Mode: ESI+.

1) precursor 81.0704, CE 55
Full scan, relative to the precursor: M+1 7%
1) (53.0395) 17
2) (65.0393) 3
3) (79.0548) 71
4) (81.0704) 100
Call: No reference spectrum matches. Formula: undetermined. Neutral losses: C2H4 to 53.0395. By mass alone: 79.0548 C6H7+. Eluted at 3.1 min.

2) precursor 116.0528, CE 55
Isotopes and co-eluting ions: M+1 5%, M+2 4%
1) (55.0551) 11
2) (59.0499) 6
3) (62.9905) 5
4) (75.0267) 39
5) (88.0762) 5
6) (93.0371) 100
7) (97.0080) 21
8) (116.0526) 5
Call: Ion formula probably C5H10NS+. Some main peaks are unassigned, so the spectrum may be mixed. Eluted at 3.1 min.

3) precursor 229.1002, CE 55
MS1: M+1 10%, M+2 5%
1) (70.0658) 31 "C4H8N+"
2) (74.0606) 4 "C3H8NO+"
3) (84.0449) 14 "C4H6NO+"
4) (102.0552) 6 "C4H8NO2+"
5) (125.0709) 100 "C6H9N2O+"
6) (153.1020) 26 "C8H13N2O+"
7) (181.0969) 43 "C9H13N2O2+"
Call: [M+H]+ of C10H16N2O2S; a weak lead is cyclo(methionylpropyl), CSCCC1NC(=O)C2CCCN2C1=O or something close to it. Confidence 0.57. Eluted at 3.1 min.
Candidates for C10H16N2O2S [M+H]+, with the chance of each: cyclo(methionylpropyl), CSCCC1NC(=O)C2CCCN2C1=O (57%); none of these (43%)

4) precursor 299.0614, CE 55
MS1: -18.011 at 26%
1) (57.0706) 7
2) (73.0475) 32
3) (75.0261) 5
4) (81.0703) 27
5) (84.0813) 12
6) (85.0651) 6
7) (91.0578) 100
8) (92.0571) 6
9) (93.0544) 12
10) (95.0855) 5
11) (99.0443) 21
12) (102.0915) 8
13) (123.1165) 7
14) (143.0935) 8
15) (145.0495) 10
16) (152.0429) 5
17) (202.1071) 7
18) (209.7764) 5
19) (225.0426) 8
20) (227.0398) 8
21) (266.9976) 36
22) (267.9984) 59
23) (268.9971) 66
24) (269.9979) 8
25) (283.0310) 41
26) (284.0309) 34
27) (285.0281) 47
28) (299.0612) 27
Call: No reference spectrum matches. Formula: undetermined. By mass alone: 99.0443 C5H7O2+, 93.0544 C3H9O3+, 85.0651 C5H9O+, 84.0813 C5H10N+, 81.0703 C6H9+. Eluted at 3.2 min.

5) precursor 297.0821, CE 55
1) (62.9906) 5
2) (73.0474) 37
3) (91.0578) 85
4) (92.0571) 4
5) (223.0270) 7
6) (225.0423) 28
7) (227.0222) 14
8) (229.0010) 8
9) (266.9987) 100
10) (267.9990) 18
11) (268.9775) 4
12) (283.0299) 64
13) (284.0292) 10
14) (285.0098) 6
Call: Reads as siloxane background ion. Confidence 0.95. Eluted at 3.2 min.

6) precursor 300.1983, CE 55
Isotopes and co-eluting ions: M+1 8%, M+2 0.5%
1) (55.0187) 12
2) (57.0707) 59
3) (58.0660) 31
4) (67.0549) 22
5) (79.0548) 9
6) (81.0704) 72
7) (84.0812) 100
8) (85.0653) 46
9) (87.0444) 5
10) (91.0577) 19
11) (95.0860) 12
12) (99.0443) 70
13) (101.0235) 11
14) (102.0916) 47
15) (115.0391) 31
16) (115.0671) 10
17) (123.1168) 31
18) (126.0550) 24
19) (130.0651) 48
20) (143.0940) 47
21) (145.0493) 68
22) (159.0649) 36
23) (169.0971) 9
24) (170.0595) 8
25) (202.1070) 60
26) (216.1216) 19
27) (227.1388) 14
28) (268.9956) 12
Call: Reads as multiply charged ion. Another ion of the same compound would help confirm this. Confidence 0.90. Eluted at 3.2 min.

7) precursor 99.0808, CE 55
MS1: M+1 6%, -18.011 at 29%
1) (55.0551) 18 "C4H7+"
2) (57.0343) 5 "C3H5O+"
3) (79.0548) 26
4) (81.0704) 100 "C6H9+"
5) (82.0736) 5
6) (99.0807) 17 "C6H11O+ precursor"
Call: Likely formula C6H10O ([M+H]+, ion C6H11O+). Confidence 0.79. Eluted at 3.2 min.
Candidates for C6H10O [M+H]+, with the chance of each: Cyclohexanone, O=C1CCCCC1 (25%); 3-methylcyclopentanone, CC1CCC(=O)C1 (8%); 4-hexen-3-one, CC=CC(=O)CC (7%); none of these (60%)

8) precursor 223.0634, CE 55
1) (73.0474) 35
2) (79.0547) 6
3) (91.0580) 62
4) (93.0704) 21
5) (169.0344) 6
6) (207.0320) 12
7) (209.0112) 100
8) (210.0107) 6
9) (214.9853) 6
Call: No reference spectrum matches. Formula: undetermined. By mass alone: 93.0704 C7H9+, 79.0547 C6H7+. Eluted at 3.2 min.

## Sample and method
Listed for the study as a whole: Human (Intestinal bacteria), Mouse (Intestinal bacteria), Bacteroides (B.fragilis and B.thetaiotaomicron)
Acquired on: Thermo Q-Exactive HF
Time: 24 h
Method: Fmoc-derivatization-LC-HRMS
Treatment: 13C-labelled inulin tracer
Material: culture medium supernatant
Study: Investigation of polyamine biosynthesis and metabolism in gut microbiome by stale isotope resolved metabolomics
